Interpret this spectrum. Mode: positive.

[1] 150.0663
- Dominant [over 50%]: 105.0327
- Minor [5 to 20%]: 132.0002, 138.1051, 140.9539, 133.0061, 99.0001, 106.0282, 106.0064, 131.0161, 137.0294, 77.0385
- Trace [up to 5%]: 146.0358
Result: Composition C7H8N3O+; not identified further. This scan alone may not settle the call. Observed at 698 s.

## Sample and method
Sample origin: Homo sapiens
Acquired on: maXis
Material: feces
Study: Danone fermentation study
Accession: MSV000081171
